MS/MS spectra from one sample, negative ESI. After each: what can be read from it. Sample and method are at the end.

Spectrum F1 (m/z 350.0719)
[87.0085,100%][C3H3O3-] [98.0609,20%][C5H8NO-] [133.0155,9%] [150.0418,50%][C5H4N5O-] [170.0457,15%][C7H8NO4-] [282.0842,27%][C10H12N5O5- (loss of CHNaO2)]
-> [M-H+HCOONa]- of C10H13N5O5; a weak lead is Guanosine, Nc1nc2c(ncn2C2OC(CO)C(O)C2O)c(=O)[nH]1 or something close to it. This ion alone may not settle the call. Estimated probability 0.65. The spectrum may be mixed. RT 4.0 min. CE 35.

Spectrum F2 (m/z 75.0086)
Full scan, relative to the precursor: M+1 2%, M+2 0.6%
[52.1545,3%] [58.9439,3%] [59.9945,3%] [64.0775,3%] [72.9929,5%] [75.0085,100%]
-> Best ion formula, uncertain: C2H3O3-. RT 3.8 min. CE 35.

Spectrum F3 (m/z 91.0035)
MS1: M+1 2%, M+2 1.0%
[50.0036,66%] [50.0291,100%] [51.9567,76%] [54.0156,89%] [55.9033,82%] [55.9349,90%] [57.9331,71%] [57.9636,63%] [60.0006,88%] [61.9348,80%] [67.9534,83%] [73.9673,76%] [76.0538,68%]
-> Likely inorganic or metal-containing ion. Estimated probability 0.65. RT 3.9 min. CE 35.

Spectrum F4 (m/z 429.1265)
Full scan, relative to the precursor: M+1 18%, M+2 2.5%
[92.0251,7%][C4H2N3-] [135.0309,100%][C5H3N4O-] [429.1265,5%][C16H21N4O10- precursor]
-> [M-H]- of C16H22N4O10; a weak lead is O=c1[nH]cnc2c1ncn2C1OC(CO)C(OC2OC(CO)C(O)C(O)C2O)C1O or something close to it. Likely class: Purine nucleosides. Estimated probability 0.50. RT 3.7 min. CE 35.
Possible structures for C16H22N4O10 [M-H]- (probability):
- 14% O=c1[nH]cnc2c1ncn2C1OC(CO)C(OC2OC(CO)C(O)C(O)C2O)C1O
- 86% none of these

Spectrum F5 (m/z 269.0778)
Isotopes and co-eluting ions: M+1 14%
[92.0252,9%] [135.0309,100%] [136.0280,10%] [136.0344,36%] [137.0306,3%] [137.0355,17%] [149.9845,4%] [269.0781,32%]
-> Unknown. RT 4.0 min. CE 35.

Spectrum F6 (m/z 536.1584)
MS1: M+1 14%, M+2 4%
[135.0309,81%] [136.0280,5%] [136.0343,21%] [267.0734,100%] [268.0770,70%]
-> Ion formula C20H23N8O10-; adduct and structure open. The selected precursor is its M+1 isotope peak. Estimated probability 0.96. RT 3.9 min. CE 35.

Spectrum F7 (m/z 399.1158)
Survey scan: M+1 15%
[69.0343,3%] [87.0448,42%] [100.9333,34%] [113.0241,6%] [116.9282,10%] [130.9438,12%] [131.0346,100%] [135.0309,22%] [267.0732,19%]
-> Mass differences fit C5H8O4 to 267.0732. RT 4.0 min. CE 35.

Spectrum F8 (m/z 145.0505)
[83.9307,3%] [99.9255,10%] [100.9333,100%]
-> Ion formula C6H9O4-; adduct and structure open. Some main peaks are unassigned, so the spectrum may be mixed. The spectrum may be mixed. RT 3.8 min. CE 35.

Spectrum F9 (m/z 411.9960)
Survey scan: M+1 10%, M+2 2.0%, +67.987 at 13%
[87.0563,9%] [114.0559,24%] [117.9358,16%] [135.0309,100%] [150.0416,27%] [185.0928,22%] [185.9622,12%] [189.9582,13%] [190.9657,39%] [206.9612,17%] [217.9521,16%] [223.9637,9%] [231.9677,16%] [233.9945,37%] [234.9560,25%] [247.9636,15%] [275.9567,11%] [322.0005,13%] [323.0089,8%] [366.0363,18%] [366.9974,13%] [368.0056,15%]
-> Mass differences fit CO2 to 368.0056. RT 4.0 min. CE 35.

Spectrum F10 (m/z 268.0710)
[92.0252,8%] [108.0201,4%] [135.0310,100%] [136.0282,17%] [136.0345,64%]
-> No annotation. The spectrum may be mixed. RT 3.9 min. CE 35.

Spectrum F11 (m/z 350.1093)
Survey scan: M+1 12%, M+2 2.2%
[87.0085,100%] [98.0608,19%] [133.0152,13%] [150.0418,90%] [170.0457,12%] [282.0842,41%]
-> Mass differences fit C6H12O6 to 170.0457. RT 4.0 min. CE 35.

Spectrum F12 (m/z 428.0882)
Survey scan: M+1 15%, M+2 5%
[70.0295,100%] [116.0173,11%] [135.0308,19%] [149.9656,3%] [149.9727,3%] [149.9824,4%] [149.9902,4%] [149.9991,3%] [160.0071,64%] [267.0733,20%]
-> No annotation. RT 4.0 min. CE 35.

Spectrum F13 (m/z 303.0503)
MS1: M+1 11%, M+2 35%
[135.0309,100%][C5H3N4O-] [267.0733,63%][C10H11N4O5- (loss of HCl)]
-> [M+Cl]- of C10H12N4O5, probably Inosine, O=c1nc[nH]c2c1ncn2C1OC(CO)C(O)C1O. Estimated probability 0.78. RT 3.9 min. CE 35.
Possible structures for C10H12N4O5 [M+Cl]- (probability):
- 78% Inosine, O=c1nc[nH]c2c1ncn2C1OC(CO)C(O)C1O
- 22% none of these

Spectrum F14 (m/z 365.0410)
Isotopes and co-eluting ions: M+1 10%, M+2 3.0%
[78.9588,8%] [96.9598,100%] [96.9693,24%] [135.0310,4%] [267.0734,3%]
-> Likely inorganic or metal-containing ion. Estimated probability 0.80. RT 3.9 min. CE 35.

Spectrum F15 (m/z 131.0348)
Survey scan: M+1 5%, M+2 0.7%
[69.0343,14%][C4H5O- (loss of CH2O3)] [87.0449,100%][C4H7O2- (loss of CO2)] [99.9254,3%] [100.9333,32%] [113.0241,7%][C5H5O3- (loss of H2O)] [131.0347,18%][C5H7O4- precursor]
-> [M-H]- of C5H8O4; best candidate, uncertain: Glutaric acid, O=C(O)CCCC(=O)O. Likely class: Fatty Acyls. Estimated probability 0.58. RT 4.0 min. CE 35.
Possible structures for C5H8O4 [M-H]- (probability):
- 58% Glutaric acid, O=C(O)CCCC(=O)O
- 42% none of these

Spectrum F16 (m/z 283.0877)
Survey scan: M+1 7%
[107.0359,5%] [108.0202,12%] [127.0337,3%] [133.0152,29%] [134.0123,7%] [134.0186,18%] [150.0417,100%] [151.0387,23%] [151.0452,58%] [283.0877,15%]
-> [M-H]- of C10H13N5O5; best candidate, uncertain: Guanosine, Nc1nc2c(ncn2C2OC(CO)C(O)C2O)c(=O)[nH]1. Likely class: Purine nucleosides. The selected precursor is its M+1 isotope peak. Estimated probability 0.61. RT 4.0 min. CE 35.

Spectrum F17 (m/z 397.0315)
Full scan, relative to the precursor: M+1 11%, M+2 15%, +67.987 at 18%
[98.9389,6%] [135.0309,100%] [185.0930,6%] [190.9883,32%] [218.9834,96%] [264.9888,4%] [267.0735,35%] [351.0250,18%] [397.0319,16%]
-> Mass differences fit CH2O2 to 351.0250. Ranked ion formulas (unconfirmed): C10H15N4O9P2-, score 0.22. RT 4.0 min. CE 35.

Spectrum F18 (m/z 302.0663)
[50.9333,7%] [110.0244,100%][C5H4NO2-] [128.0350,22%][C5H6NO3-] [135.0309,33%][C5H3N4O-] [169.9019,9%] [225.0803,9%] [239.9544,7%] [240.0506,14%] [247.7764,9%] [267.0739,24%]
-> C10H13ClN5O4-; most likely C10H13N5O4 as [M+Cl]-. No structure assigned. This ion alone may not settle the call. Estimated probability 0.72. The spectrum may be mixed. RT 3.8 min. CE 35.

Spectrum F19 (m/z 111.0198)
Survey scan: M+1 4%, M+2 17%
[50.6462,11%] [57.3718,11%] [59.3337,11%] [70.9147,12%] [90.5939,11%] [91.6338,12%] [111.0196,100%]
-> Ion formula C4H3N2O2-; adduct and structure open. Possibly formed in the source. RT 3.8 min. CE 35.

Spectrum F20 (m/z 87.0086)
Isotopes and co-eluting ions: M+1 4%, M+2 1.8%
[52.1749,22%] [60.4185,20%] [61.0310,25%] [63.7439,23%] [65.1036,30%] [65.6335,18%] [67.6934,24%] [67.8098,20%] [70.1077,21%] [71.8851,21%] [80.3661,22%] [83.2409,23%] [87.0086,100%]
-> Ion formula C3H3O3-; adduct and structure open. Possibly formed in the source. Some main peaks are unassigned, so the spectrum may be mixed. RT 3.8 min. CE 35.

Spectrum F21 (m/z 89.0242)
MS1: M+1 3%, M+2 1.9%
[71.0136,2%][C3H3O2- (loss of H2O)] [87.0085,1%] [89.0241,100%][C3H5O3- precursor]
-> C3H5O3-; most likely C3H6O3 as [M-H]-. No structure assigned. Estimated probability 0.97. RT 3.9 min. CE 35.
Possible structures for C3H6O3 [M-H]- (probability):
- 49% Lactic acid, CC(O)C(=O)O
- 8% Dihydroxyacetone, O=C(CO)CO
- 43% none of these

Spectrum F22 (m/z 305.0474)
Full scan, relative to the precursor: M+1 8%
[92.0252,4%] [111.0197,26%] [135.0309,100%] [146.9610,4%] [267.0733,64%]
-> Ion formula C10H12ClN4O5-; adduct and structure open. Likely class: Purine nucleosides. The selected precursor is its M+2 isotope peak. Estimated probability 0.98. RT 3.9 min. CE 35.

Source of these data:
Organism or sample type: Homo sapiens
Acquired on: Thermo Fusion Tribrid Orbitrap
Preparation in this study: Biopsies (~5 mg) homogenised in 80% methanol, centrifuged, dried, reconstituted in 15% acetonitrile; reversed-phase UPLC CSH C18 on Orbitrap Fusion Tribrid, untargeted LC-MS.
Clinical group: ulcerative colitis
Material: colon biopsy
Treatment: before FMT-AID
Sample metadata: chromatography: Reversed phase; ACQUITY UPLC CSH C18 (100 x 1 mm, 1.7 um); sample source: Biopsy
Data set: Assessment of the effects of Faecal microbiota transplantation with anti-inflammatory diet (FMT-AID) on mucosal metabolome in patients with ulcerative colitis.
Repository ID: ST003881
